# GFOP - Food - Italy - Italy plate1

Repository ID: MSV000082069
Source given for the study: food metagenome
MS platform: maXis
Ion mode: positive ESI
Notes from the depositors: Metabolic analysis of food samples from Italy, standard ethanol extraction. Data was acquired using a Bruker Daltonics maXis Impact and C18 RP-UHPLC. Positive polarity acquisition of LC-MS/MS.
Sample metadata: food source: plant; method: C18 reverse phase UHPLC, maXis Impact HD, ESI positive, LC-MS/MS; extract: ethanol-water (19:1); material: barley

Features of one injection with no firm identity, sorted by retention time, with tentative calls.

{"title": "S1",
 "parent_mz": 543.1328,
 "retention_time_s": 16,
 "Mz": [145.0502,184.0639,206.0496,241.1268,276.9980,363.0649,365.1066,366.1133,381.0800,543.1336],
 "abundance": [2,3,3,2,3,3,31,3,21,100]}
Ion C21H28NaO15+, likely [M+Na]+ of C21H28O15; structure open. Estimated probability 0.86.
Assigned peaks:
145.0502 C6H9O4+
381.0800 C15H18NaO10+
543.1336 C21H28NaO15+ (precursor)

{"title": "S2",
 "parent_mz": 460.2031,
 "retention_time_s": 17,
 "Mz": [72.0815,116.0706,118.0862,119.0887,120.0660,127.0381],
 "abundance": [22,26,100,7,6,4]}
By mass alone: 120.0660 C4H10NO3+, 118.0862 C5H12NO2+, 116.0706 C5H10NO2+, 72.0815 C4H10N+.

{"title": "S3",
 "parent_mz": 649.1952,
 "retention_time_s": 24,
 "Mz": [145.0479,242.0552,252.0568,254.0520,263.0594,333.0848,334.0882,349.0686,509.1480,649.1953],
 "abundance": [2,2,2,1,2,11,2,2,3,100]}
Ion formula C25H38NaO18+; adduct and structure open.

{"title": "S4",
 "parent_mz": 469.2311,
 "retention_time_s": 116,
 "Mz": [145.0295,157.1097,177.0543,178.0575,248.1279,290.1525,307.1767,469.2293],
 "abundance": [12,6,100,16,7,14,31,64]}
Ion C21H33N4O8+, likely [M+H]+ of C21H32N4O8; structure open. Estimated probability 0.77.
Assigned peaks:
177.0543 C10H9O3+
248.1279 C14H18NO3+
307.1767 C15H23N4O3+
469.2293 C21H33N4O8+ (precursor)

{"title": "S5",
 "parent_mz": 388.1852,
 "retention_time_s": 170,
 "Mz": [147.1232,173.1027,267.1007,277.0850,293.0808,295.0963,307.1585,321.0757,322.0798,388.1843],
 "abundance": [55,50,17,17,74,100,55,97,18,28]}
By mass alone: 173.1027 C6H13N4O2+, 147.1232 C5H15N4O+.

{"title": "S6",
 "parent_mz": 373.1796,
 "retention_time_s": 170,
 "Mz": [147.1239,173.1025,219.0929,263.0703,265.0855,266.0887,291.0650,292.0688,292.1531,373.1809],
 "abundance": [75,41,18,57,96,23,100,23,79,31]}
By mass alone: 173.1025 C6H13N4O2+, 147.1239 C5H15N4O+.

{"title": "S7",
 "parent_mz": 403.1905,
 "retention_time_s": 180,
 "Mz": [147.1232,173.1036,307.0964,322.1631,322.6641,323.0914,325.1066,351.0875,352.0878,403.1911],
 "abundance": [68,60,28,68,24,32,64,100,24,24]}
By mass alone: 147.1232 C5H15N4O+.

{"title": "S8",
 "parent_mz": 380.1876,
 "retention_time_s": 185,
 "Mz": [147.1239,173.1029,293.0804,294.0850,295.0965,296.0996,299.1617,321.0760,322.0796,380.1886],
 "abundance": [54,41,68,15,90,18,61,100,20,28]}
By mass alone: 173.1029 C6H13N4O2+, 147.1239 C5H15N4O+.

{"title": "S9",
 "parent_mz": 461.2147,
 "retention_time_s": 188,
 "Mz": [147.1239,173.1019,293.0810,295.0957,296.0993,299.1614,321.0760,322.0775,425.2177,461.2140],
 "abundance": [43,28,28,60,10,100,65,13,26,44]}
Neutral losses: C6H10O5 to 299.1614. By mass alone: 147.1239 C5H15N4O+.

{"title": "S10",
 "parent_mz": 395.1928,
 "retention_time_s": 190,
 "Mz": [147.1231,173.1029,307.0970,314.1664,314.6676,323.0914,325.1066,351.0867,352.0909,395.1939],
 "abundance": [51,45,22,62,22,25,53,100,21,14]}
By mass alone: 173.1029 C6H13N4O2+.

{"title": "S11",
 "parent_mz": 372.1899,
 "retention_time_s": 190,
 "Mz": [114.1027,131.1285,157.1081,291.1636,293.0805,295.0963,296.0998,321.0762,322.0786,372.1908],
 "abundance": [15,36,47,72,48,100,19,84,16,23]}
By mass alone: 157.1081 C6H13N4O+, 131.1285 C5H15N4+.

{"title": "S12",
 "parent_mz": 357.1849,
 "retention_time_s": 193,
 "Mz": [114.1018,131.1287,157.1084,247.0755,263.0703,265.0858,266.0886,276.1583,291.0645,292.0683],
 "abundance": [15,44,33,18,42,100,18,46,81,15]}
By mass alone: 131.1287 C5H15N4+, 114.1018 C5H12N3+.

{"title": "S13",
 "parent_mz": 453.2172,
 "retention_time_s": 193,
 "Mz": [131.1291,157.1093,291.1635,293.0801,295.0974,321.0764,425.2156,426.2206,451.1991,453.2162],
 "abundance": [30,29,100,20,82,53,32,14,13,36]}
Neutral losses: C6H10O5 to 291.1635. By mass alone: 131.1291 C5H15N4+.

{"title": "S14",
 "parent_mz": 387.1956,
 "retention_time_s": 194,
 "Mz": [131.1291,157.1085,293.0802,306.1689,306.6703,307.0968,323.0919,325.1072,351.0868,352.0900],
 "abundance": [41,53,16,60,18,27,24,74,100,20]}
By mass alone: 131.1291 C5H15N4+.

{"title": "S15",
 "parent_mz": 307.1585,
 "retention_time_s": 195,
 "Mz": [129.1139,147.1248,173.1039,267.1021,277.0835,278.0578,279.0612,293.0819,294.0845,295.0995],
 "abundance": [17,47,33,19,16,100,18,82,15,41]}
Likely metal adduct ion. Estimated probability 0.56.

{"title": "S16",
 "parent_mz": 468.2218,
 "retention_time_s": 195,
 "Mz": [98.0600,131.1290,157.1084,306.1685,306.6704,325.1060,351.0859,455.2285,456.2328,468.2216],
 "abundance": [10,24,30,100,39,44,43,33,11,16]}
Neutral losses: C6H10O5 to 306.1685. By mass alone: 131.1290 C5H15N4+.

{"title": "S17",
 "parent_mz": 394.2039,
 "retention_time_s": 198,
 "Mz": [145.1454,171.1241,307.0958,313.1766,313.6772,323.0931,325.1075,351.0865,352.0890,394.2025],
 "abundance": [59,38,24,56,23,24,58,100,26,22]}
By mass alone: 145.1454 C6H17N4+.

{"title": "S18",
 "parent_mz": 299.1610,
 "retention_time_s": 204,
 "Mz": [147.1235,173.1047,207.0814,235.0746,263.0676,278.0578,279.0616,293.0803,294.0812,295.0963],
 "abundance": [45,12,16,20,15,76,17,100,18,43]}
By mass alone: 147.1235 C5H15N4O+.

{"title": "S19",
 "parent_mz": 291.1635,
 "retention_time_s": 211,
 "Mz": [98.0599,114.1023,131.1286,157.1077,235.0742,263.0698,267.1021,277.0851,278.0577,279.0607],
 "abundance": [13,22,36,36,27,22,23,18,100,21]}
By mass alone: 131.1286 C5H15N4+, 114.1023 C5H12N3+.

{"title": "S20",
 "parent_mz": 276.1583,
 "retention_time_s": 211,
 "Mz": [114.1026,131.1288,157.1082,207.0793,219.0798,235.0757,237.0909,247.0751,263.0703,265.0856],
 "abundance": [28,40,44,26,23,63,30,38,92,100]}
By mass alone: 157.1082 C6H13N4O+, 131.1288 C5H15N4+.

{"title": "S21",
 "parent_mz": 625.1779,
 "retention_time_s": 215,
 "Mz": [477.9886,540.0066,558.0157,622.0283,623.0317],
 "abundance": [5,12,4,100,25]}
Ion formula C28H33O16+; adduct and structure open. Some main peaks are unassigned, so the spectrum may be mixed.

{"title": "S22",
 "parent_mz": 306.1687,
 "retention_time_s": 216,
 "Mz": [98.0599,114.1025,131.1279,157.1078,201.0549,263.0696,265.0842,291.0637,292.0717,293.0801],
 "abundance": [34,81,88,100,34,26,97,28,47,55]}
By mass alone: 157.1078 C6H13N4O+, 114.1025 C5H12N3+.

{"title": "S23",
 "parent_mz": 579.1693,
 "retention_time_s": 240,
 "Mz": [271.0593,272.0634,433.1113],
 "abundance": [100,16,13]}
[M+H]+ of C27H30O14; a weak lead is Isorhoifolin, CC1OC(OCC2OC(Oc3cc(O)c4c(=O)cc(-c5ccc(O)cc5)oc4c3)C(O)C(O)C2O)C(O)C(O)C1O or something close to it. Estimated probability 0.67.
Assigned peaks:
271.0593 C15H11O5+
433.1113 C21H21O10+
Possible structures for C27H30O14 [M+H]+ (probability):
Isorhoifolin, CC1OC(OCC2OC(Oc3cc(O)c4c(=O)cc(-c5ccc(O)cc5)oc4c3)C(O)C(O)C2O)C(O)C(O)C1O 0.67
other 0.33

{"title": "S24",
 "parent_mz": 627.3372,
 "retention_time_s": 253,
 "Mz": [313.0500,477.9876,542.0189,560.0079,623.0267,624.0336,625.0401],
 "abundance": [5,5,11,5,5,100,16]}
Ion C30H52NaO12+, likely [M+Na]+ of C30H52O12; structure open. Some main peaks are unassigned, so the spectrum may be mixed.

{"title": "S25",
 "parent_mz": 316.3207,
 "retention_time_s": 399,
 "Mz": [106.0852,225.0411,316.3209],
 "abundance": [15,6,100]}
Ion formula C19H42NO2+; adduct and structure open. This scan alone may not settle the call.

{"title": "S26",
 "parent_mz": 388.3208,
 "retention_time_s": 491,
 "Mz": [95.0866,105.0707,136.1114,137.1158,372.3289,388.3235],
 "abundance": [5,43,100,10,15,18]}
Ion formula probably C25H42NO2+. Estimated probability 0.90.
Assigned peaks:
105.0707 C8H9+
136.1114 C9H14N+
388.3235 C25H42NO2+ (precursor)

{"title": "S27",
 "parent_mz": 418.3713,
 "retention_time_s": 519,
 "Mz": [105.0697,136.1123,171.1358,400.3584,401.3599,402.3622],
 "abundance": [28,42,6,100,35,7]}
By mass alone: 136.1123 C9H14N+, 105.0697 C8H9+.

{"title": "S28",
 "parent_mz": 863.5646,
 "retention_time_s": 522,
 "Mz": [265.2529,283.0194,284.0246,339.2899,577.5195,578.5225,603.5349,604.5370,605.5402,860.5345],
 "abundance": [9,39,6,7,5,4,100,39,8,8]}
Probably PI 36:2, C45H83O13P, as [M+H]+. This ion alone may not settle the call. Estimated probability 0.90.
Assigned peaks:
265.2529 C18H33O+
339.2899 C21H39O3+
577.5195 C37H69O4+
603.5349 C39H71O4+

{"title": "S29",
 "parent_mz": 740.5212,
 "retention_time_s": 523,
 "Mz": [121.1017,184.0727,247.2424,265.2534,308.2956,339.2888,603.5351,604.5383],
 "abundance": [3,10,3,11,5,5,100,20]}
Ion formula probably C41H75NO8P+.
Assigned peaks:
184.0727 C5H15NO4P+
265.2534 C18H33O+
308.2956 C20H38NO+
339.2888 C21H39O3+
603.5351 C39H71O4+

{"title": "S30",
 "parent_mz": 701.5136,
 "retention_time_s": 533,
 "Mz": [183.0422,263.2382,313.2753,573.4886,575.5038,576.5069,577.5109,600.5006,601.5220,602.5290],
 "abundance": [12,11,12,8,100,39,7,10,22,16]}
[M+H]+ of C39H73O8P; a weak lead is CCCCCC=CCC=CCCCCCCCC(=O)OCC(COP(=O)(O)OCC)OC(=O)CCCCCCCCCCCCCCC or something close to it. Likely class: Glycerophospholipids. Estimated probability 0.53.
Assigned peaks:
183.0422 C5H12O5P+
263.2382 C18H31O+
313.2753 C19H37O3+
573.4886 C37H65O4+
575.5038 C37H67O4+
601.5220 C39H69O4+
602.5290 C39H70O4+•
Possible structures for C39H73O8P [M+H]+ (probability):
1-palmitoyl-2-linoleoyl-glycero-3-phosphoethanol, CCCCCC=CCC=CCCCCCCCC(=O)OC(COC(=O)CCCCCCCCCCCCCCC)COP(=O)(O)OCC 0.30
CCCCCC=CCC=CCCCCCCCC(=O)OCC(COP(=O)(O)OCC)OC(=O)CCCCCCCCCCCCCCC 0.14
CCCCCC=CCC=CCCCCCCCCCC(=O)OC(COC(=O)CCCCCCCCCCCCC)COP(=O)(O)OCC 0.04
CCCCCCCC=CCCCCCCCC(=O)OCC(COP(=O)(O)OCC)OC(=O)CCCCCCCC=CCCCCCCC 0.03
other 0.49

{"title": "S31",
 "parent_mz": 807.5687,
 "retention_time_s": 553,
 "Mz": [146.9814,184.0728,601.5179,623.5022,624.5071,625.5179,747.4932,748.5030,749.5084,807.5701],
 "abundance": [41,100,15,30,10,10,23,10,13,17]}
A weak lead: PC 38:6, C46H80NO8P, [M+H]+. What was isolated is the M+1 isotope of that ion. Estimated probability 0.62.

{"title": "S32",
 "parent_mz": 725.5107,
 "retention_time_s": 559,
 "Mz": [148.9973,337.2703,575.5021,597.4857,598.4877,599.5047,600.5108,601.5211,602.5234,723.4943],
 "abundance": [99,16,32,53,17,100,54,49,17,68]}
[M+H]+ of C41H73O8P; a weak lead is CCCCCC=CCC=CCCCCCCCC(=O)OCC(COP(=O)(O)OCC)OC(=O)CCCCCCCC=CCC=CCCCCC or something close to it.

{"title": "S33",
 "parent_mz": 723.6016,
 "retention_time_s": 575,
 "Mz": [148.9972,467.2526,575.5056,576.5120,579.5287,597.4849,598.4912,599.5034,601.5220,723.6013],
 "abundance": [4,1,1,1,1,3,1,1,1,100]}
Ion formula probably C44H80N2NaO4+. This ion alone may not settle the call. Estimated probability 0.71.
Assigned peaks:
575.5056 C37H67O4+
723.6013 C44H80N2NaO4+ (precursor)

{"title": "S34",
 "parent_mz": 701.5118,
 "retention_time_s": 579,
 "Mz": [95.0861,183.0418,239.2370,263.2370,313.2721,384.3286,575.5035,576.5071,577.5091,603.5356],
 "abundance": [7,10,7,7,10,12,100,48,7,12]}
[M+H]+ of C39H73O8P; a weak lead is CCCCCC=CCC=CCCCCCCCC(=O)OCC(COP(=O)(O)OCC)OC(=O)CCCCCCCCCCCCCCC or something close to it. Estimated probability 0.53.
Assigned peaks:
95.0861 C7H11+
183.0418 C5H12O5P+
239.2370 C16H31O+
263.2370 C18H31O+
313.2721 C19H37O3+
575.5035 C37H67O4+
603.5356 C39H71O4+
Possible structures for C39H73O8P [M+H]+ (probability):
1-palmitoyl-2-linoleoyl-glycero-3-phosphoethanol, CCCCCC=CCC=CCCCCCCCC(=O)OC(COC(=O)CCCCCCCCCCCCCCC)COP(=O)(O)OCC 0.30
CCCCCC=CCC=CCCCCCCCC(=O)OCC(COP(=O)(O)OCC)OC(=O)CCCCCCCCCCCCCCC 0.14
CCCCCC=CCC=CCCCCCCCCCC(=O)OC(COC(=O)CCCCCCCCCCCCC)COP(=O)(O)OCC 0.04
CCCCCCCC=CCCCCCCCC(=O)OCC(COP(=O)(O)OCC)OC(=O)CCCCCCCC=CCCCCCCC 0.03
other 0.49
